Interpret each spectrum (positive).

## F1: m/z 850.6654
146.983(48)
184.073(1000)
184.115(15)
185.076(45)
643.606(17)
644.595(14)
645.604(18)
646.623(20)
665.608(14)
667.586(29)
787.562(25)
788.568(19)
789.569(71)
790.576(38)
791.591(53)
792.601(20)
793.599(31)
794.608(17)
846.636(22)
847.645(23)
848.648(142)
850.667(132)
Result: Ion C50H93NO7P+, likely [M+H]+ of C50H92NO7P; structure open. tR 12.4 min.
Peak assignments: 146.983 C4H4O4P+; 791.591 C47H84O7P+ (C3H9N lost); 850.667 C50H93NO7P+ (precursor)

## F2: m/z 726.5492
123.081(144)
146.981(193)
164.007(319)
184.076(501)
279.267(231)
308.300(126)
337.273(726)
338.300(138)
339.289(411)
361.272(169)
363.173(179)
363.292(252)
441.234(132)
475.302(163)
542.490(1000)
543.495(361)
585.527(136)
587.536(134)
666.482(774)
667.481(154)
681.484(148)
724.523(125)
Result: Ion formula probably C41H77NO7P+. Class: Glycerophospholipids. A better scan would help confirm this. tR 12.4 min.
Peak assignments: 123.081 C8H11O+; 279.267 C19H35O+; 337.273 C21H37O3+; 339.289 C21H39O3+; 361.272 C23H37O3+; 542.490 C36H64NO2+ (C5H13O5P lost); 585.527 C39H69O3+ (C2H8NO4P lost); 587.536 C39H71O3+ (C2H6NO4P lost); 666.482 C38H69NO6P+ (C3H8O lost); 681.484 C39H70O7P+ (C2H7N lost)

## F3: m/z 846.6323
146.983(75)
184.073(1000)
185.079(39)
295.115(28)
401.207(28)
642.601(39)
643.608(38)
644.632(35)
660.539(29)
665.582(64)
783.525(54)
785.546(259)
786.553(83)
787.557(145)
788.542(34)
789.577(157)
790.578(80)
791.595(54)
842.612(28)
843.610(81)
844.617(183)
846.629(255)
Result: Ion formula probably C50H89NO7P+. A better scan would help confirm this. tR 12.4 min.
Peak assignments: 146.983 C4H4O4P+; 787.557 C47H80O7P+ (C3H9N lost); 789.577 C47H82O7P+ (C3H7N lost); 790.578 C46H81NO7P+ (C4H8 lost); 791.595 C47H84O7P+ (C3H5N lost); 846.629 C50H89NO7P+ (precursor)

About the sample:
Species: Homo sapiens
Mass spectrometer: maXis
Method: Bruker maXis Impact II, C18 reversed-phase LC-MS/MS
Extract: ethyl acetate and methanol
Material: sputum
Clinical group: cystic fibrosis
Dataset: Longitudinal CF Sputum Samples
MassIVE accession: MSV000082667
